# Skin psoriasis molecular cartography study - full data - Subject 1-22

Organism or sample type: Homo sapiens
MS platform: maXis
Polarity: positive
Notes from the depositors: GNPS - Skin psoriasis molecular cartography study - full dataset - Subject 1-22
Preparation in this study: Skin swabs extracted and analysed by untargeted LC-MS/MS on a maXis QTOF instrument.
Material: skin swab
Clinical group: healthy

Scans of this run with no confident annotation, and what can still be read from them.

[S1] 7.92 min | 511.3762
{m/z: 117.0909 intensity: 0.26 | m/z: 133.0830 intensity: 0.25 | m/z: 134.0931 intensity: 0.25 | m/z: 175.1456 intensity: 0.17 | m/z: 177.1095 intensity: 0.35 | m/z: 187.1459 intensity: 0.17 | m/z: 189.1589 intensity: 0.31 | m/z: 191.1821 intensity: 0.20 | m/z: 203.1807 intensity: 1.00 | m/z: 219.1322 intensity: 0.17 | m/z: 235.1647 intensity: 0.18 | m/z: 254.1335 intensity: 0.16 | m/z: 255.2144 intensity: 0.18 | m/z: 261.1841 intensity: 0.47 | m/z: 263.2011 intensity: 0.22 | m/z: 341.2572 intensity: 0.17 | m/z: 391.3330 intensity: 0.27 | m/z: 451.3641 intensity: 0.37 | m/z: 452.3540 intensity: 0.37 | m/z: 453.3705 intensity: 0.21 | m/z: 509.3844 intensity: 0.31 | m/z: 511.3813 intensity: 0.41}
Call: Ion formula C33H51O4+; adduct and structure open. This scan alone may not settle the call. Some main peaks are unassigned, so the spectrum may be mixed.

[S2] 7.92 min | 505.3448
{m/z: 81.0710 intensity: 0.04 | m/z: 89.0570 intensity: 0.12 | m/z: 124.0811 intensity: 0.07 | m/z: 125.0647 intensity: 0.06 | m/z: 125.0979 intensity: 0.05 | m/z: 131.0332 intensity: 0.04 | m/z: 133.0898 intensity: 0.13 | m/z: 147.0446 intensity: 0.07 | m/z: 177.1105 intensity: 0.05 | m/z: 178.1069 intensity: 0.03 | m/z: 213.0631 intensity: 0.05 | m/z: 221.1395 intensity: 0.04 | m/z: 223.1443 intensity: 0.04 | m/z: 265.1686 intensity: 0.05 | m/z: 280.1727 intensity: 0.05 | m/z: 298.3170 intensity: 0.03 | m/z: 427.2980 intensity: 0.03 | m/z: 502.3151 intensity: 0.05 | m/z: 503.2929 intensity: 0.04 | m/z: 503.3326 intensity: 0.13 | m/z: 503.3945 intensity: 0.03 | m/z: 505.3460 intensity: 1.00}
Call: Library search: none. Formula: undetermined. Losses from the precursor: C6H6 to 427.2980. By mass alone: 81.0710 C6H9+.

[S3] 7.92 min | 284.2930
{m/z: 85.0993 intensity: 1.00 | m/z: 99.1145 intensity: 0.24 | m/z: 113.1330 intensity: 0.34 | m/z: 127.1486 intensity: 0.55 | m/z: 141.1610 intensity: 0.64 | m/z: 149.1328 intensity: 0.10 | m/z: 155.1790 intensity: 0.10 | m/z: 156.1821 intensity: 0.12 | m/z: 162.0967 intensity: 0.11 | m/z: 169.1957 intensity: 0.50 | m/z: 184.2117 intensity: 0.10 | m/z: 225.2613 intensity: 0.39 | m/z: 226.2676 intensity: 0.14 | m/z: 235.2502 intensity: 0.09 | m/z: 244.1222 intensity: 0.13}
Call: Ion formula C18H38NO+; adduct and structure open. This scan alone may not settle the call. Some main peaks are unassigned, so the spectrum may be mixed.

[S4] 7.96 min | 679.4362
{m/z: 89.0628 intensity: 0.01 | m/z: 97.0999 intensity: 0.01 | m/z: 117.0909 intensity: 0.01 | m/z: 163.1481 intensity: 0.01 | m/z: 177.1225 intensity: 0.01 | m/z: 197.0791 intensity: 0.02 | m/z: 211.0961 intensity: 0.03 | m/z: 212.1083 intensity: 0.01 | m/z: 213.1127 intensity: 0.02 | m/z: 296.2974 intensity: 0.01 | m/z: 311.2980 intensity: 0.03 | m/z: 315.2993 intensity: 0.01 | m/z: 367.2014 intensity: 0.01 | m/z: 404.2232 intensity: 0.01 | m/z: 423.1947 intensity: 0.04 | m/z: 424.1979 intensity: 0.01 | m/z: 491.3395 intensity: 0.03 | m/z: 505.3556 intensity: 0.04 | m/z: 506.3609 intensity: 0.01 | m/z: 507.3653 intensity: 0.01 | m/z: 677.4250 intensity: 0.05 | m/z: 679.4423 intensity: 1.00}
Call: Ion formula C36H64NaO10+; adduct and structure open. This scan alone may not settle the call.
Peak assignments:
  97.0999 = C7H13+
  117.0909 = C6H13O2+
  163.1481 = C12H19+
  211.0961 = C11H15O4+
  213.1127 = C11H17O4+
  491.3395 = C29H47O6+ (loss of C7H17NaO4)
  505.3556 = C30H49O6+ (loss of C6H15NaO4)
  679.4423 = precursor

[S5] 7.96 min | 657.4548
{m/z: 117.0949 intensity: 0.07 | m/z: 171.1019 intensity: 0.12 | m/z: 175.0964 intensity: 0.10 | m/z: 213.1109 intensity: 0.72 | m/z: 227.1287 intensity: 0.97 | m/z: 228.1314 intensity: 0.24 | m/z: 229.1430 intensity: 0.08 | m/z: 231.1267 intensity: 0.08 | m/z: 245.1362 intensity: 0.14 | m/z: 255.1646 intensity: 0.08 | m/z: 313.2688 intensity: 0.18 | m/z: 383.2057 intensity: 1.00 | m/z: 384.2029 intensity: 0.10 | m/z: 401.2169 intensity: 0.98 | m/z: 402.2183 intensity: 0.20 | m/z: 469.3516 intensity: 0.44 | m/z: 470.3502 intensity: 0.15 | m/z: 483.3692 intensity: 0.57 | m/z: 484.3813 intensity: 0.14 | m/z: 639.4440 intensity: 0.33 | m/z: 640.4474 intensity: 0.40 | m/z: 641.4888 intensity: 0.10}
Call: Ion formula probably C36H65O10+.
Peak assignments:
  171.1019 = C9H15O3+
  175.0964 = C8H15O4+
  213.1109 = C11H17O4+
  227.1287 = C12H19O4+
  229.1430 = C12H21O4+
  245.1362 = C12H21O5+
  383.2057 = C20H31O7+
  401.2169 = C20H33O8+
  469.3516 = C27H49O6+ (loss of C9H16O4)
  483.3692 = C28H51O6+ (loss of C8H14O4)
  639.4440 = C36H63O9+ (loss of H2O)

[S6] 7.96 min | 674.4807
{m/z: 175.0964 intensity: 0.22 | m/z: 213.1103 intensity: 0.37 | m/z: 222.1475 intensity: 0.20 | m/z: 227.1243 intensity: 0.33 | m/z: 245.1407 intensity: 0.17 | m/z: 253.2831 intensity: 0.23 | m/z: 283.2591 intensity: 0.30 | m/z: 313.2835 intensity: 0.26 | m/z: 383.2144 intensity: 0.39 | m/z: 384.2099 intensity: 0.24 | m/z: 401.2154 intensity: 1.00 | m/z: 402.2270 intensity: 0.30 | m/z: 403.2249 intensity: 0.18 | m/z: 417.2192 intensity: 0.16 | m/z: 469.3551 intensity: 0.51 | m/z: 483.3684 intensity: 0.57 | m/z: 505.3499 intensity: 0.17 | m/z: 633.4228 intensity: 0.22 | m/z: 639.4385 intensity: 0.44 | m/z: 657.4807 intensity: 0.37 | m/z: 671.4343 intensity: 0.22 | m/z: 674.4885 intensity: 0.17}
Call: Ion formula probably C36H68NO10+. This scan alone may not settle the call.
Peak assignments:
  175.0964 = C8H15O4+
  213.1103 = C11H17O4+
  222.1475 = C13H20NO2+
  245.1407 = C15H19NO2+•
  401.2154 = C20H33O8+
  402.2270 = C20H34O8+•
  469.3551 = C27H49O6+
  483.3684 = C28H51O6+ (loss of C8H17NO4)
  657.4807 = C36H67NO9+•
  674.4885 = precursor

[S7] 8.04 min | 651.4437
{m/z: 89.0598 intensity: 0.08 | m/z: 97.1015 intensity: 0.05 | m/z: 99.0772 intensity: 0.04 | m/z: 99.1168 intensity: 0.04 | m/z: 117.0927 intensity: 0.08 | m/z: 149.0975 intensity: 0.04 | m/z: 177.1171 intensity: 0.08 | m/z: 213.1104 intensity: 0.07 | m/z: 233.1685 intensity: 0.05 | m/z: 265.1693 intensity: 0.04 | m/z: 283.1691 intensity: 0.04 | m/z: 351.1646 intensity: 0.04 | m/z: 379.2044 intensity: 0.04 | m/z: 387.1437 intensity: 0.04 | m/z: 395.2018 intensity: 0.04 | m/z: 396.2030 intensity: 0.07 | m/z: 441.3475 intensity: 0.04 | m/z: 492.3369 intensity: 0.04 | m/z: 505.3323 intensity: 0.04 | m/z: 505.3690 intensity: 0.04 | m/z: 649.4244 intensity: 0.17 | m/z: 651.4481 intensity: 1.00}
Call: Ion formula probably C35H64NaO9+. Another ion of the same compound would help confirm this.

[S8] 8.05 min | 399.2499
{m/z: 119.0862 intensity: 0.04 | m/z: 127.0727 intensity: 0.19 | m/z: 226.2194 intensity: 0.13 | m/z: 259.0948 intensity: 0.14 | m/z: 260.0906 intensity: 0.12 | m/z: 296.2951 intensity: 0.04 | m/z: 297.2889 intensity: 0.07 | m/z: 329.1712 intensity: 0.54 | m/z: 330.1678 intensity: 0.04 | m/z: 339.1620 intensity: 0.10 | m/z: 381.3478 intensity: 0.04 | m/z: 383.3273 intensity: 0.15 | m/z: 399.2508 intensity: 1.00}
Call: Ion formula probably C23H36NaO4+. This scan alone may not settle the call.
Possible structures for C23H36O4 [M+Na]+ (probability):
  2-O-decyl 1-O-pentyl benzene-1,2-dicarboxylate, CCCCCCCCCCOC(=O)c1ccccc1C(=O)OCCCCC (11%)
  CC(C)CCCCCCCOC(=O)c1ccccc1C(=O)OCCC(C)C (7%)
  2-O-decan-2-yl 1-O-pentyl benzene-1,2-dicarboxylate, CCCCCCCCC(C)OC(=O)c1ccccc1C(=O)OCCCCC (4%)
  1-O-decyl 2-O-(2-methylbutyl) benzene-1,2-dicarboxylate, CCCCCCCCCCOC(=O)c1ccccc1C(=O)OCC(C)CC (4%)
  1-O-decyl 2-O-(3-methylbutyl) benzene-1,2-dicarboxylate, CCCCCCCCCCOC(=O)c1ccccc1C(=O)OCCC(C)C (3%)
  other (71%)
Peak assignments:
  119.0862 = C9H11+
  127.0727 = C5H12NaO2+
  259.0948 = C13H16NaO4+ (loss of C10H20)
  329.1712 = C18H26NaO4+ (loss of C5H10)
  399.2508 = precursor

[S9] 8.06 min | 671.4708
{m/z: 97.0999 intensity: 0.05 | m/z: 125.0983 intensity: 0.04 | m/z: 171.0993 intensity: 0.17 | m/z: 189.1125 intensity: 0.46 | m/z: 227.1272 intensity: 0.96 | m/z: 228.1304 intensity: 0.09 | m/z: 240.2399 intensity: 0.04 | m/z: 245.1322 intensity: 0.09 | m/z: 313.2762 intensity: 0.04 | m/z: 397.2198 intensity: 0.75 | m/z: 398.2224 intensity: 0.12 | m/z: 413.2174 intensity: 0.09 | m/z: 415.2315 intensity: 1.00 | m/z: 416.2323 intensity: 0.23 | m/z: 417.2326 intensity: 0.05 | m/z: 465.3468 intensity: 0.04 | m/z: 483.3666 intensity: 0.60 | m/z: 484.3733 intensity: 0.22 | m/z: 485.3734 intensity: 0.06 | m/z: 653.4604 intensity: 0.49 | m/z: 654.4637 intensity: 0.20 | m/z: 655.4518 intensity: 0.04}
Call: Ion formula probably C37H67O10+.
Peak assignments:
  97.0999 = C7H13+
  189.1125 = C9H17O4+
  227.1272 = C12H19O4+
  245.1322 = C19H17+
  397.2198 = C21H33O7+
  413.2174 = C21H33O8+
  415.2315 = C21H35O8+
  483.3666 = C28H51O6+ (loss of C9H16O4)
  653.4604 = C37H65O9+ (loss of H2O)

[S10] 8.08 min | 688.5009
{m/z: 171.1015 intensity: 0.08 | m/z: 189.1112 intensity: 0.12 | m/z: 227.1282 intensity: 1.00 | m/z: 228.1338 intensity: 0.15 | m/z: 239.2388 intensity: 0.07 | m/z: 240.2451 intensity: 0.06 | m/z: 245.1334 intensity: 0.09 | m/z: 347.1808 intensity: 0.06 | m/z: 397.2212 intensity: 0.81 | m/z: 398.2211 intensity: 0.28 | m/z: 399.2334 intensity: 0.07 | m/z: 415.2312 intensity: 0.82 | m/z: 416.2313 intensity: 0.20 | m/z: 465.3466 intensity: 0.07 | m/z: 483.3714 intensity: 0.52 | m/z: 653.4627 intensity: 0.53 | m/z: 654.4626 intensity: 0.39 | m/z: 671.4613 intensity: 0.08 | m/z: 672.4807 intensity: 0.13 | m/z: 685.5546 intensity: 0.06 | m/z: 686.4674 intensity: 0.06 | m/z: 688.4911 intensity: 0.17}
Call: Ion formula probably C37H70NO10+.
Peak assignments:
  171.1015 = C9H15O3+
  189.1112 = C9H17O4+
  227.1282 = C12H19O4+
  245.1334 = C19H17+
  415.2312 = C21H35O8+
  653.4627 = C37H65O9+ (loss of H2O + NH3)
  672.4807 = C37H68O10+•
  688.4911 = precursor

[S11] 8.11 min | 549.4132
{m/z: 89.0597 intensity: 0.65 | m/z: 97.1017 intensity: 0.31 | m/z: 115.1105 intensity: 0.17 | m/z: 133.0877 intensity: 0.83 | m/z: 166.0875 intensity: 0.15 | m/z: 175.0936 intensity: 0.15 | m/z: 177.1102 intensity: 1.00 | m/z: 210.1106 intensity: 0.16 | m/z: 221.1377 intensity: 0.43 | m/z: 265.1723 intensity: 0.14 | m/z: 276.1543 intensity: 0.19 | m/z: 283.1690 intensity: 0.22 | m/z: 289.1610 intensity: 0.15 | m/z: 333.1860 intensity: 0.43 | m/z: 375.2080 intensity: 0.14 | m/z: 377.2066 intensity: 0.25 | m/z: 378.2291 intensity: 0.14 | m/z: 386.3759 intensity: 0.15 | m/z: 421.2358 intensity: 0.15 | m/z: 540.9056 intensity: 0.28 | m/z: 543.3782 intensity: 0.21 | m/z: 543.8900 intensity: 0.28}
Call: Ion formula probably C33H57O6+. This scan alone may not settle the call. Some main peaks are unassigned, so the spectrum may be mixed.

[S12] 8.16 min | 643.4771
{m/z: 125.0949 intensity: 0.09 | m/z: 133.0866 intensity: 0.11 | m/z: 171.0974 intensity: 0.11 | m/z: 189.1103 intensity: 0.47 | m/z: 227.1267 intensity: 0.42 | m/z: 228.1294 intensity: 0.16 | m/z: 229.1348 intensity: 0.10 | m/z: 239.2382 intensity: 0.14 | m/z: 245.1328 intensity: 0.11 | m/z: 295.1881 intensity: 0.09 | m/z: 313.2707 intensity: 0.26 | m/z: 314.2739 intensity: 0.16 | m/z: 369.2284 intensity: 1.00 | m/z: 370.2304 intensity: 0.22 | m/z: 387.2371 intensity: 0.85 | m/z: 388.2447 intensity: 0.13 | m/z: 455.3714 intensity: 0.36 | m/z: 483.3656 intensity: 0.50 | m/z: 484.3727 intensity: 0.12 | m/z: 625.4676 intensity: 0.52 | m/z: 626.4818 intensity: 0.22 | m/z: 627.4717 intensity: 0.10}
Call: Ion formula probably C36H67O9+.
Peak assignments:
  125.0949 = C8H13O+
  227.1267 = C12H19O4+
  239.2382 = C16H31O+
  245.1328 = C19H17+
  295.1881 = C17H27O4+
  369.2284 = C20H33O6+
  387.2371 = C20H35O7+
  455.3714 = C27H51O5+ (loss of C9H16O4)
  483.3656 = C28H51O6+ (loss of C8H16O3)
  625.4676 = C36H65O8+ (loss of H2O)

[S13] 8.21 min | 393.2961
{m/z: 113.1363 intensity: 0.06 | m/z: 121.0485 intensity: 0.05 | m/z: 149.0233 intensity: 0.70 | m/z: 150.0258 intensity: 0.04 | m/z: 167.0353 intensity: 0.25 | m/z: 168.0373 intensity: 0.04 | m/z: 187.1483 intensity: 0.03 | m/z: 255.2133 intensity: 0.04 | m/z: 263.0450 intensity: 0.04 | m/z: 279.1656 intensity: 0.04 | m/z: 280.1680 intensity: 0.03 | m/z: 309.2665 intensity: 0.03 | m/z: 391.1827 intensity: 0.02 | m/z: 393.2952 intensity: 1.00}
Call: Ion formula C22H42NaO4+; adduct and structure open. This scan alone may not settle the call.

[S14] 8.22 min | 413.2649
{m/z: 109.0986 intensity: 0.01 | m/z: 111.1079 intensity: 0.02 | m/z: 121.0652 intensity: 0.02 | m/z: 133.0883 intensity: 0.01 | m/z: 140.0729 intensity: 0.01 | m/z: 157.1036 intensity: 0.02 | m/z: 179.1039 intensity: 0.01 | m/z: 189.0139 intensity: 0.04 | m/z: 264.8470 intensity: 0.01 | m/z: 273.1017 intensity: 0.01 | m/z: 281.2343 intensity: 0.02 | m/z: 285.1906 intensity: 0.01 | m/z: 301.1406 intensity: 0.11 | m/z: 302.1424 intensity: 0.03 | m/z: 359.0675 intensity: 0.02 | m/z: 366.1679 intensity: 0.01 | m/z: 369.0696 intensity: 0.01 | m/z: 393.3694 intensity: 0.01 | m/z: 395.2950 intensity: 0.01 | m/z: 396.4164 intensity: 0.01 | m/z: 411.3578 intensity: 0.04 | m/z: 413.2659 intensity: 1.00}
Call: Tentatively Diisooctyl phthalate, CC(C)CCCCCOC(=O)c1ccccc1C(=O)OCCCCCC(C)C or a related isomer (C24H38O4, [M+Na]+).

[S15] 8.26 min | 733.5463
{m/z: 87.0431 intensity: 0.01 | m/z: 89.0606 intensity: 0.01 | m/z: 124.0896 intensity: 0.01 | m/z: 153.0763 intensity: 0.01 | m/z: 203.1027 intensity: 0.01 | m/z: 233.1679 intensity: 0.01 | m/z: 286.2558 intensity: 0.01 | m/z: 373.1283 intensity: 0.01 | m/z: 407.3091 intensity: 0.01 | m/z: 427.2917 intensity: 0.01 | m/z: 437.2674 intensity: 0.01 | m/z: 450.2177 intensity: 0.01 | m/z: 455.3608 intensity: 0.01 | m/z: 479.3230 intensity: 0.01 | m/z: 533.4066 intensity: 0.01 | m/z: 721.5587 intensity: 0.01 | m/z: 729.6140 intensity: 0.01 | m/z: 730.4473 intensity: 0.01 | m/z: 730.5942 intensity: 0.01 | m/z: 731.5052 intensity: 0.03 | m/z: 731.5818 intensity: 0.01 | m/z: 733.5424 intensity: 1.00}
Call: Ion formula probably C38H78NaO11+. Another ion of the same compound would help confirm this.

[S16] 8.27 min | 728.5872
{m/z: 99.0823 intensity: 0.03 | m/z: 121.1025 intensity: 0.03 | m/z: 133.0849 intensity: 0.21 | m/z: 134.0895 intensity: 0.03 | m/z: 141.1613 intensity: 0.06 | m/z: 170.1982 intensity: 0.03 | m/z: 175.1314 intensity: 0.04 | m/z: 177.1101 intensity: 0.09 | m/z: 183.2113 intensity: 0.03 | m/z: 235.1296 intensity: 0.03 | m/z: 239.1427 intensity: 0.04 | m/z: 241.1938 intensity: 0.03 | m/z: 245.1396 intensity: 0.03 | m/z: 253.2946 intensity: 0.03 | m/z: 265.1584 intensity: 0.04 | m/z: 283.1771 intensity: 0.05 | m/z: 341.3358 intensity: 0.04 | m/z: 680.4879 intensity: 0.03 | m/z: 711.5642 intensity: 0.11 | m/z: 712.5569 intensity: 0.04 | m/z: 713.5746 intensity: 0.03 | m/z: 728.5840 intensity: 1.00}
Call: Ion formula probably C38H82NO11+.
Peak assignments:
  175.1314 = C9H19O3+
  183.2113 = C13H27+
  239.1427 = C17H19O+
  241.1938 = C18H25+
  245.1396 = C12H21O5+
  265.1584 = C19H21O+
  711.5642 = C38H79O11+ (loss of NH3)
  712.5569 = C37H78NO11+ (loss of CH4)
  728.5840 = precursor

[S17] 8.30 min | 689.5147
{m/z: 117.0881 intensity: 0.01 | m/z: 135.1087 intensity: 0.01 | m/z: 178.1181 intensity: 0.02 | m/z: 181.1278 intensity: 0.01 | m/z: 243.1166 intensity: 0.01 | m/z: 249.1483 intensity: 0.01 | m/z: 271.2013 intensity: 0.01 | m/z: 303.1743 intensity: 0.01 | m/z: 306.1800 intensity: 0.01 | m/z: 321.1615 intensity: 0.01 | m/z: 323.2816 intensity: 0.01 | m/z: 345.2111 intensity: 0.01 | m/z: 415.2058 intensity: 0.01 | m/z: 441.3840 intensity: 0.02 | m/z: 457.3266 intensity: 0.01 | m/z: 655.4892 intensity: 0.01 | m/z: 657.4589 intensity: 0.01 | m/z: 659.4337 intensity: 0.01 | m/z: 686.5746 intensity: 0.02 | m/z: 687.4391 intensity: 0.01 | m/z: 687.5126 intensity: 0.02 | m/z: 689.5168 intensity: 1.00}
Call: Ion formula probably C36H74NaO10+. Another ion of the same compound would help confirm this.

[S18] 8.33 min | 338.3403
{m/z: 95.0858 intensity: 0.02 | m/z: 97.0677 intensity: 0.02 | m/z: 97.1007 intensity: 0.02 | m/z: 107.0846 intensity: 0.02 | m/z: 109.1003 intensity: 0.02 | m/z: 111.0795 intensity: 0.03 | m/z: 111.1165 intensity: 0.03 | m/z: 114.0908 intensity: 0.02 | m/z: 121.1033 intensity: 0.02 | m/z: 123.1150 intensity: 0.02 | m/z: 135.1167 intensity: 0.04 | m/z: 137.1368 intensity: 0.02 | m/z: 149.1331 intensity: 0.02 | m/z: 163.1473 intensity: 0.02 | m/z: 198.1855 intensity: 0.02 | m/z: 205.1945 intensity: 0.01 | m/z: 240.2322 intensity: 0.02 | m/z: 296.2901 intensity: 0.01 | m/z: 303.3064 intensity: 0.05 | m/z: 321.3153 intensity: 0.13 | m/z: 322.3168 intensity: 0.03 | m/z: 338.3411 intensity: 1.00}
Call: Tentatively the lipid FA 22:1 amide (C22H43NO, [M+H]+).
Peak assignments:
  95.0858 = C7H11+
  97.1007 = C7H13+
  107.0846 = C8H11+
  109.1003 = C8H13+
  111.0795 = C7H11O+
  111.1165 = C8H15+
  114.0908 = C6H12NO+
  135.1167 = C10H15+
  149.1331 = C11H17+ (loss of C11H27NO)
  163.1473 = C12H19+ (loss of C10H25NO)
  198.1855 = C12H24NO+ (loss of C10H20)
  240.2322 = C15H30NO+ (loss of C7H14)
  303.3064 = C22H39+ (loss of H2O + NH3)
  321.3153 = C22H41O+ (loss of NH3)
  338.3411 = precursor

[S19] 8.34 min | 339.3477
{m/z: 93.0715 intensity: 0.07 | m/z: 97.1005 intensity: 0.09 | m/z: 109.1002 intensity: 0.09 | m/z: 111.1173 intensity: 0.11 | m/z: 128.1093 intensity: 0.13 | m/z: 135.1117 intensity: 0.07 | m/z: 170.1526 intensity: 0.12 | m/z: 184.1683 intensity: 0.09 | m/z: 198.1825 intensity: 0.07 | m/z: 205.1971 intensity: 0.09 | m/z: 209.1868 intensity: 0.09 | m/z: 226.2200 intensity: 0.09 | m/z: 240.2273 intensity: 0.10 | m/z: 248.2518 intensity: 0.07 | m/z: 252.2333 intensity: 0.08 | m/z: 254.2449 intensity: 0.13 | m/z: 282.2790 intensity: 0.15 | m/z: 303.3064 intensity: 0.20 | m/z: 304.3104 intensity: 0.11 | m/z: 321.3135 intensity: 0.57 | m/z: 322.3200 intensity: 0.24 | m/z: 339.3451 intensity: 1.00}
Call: Probably FA 22:1 amide, C22H43NO, as [M+H]+. What was isolated is the M+1 isotope of that ion.

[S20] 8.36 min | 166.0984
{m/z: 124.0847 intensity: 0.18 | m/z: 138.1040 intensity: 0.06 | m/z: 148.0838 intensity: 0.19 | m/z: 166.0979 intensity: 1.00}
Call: Ion formula probably C8H12N3O+. This scan alone may not settle the call.

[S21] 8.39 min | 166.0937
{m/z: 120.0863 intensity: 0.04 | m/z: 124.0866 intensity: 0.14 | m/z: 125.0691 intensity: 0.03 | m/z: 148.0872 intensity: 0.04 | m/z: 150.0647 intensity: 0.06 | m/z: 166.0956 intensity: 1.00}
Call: Ion formula probably C6H13N3NaO+. This scan alone may not settle the call.
Peak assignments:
  124.0866 = C6H10N3+ (loss of H3NaO)
  125.0691 = C4H10N2NaO+ (loss of C2H3N)
  150.0647 = C5H9N3NaO+ (loss of CH4)
  166.0956 = precursor

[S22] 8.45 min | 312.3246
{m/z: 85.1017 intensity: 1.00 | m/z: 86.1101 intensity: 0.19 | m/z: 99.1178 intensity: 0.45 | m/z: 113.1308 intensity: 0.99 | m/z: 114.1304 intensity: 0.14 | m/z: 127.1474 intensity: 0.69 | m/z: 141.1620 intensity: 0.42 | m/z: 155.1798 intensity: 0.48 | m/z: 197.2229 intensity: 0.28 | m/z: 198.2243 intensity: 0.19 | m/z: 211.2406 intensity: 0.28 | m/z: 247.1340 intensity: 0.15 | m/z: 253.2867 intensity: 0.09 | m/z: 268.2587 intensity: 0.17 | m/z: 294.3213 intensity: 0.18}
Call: Ion formula probably C20H42NO+. This scan alone may not settle the call.
Peak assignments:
  85.1017 = C6H13+
  99.1178 = C7H15+
  127.1474 = C9H19+ (loss of C11H23NO)
  155.1798 = C11H23+ (loss of C9H19NO)
  211.2406 = C15H31+ (loss of C5H11NO)
  253.2867 = C18H37+ (loss of C2H5NO)
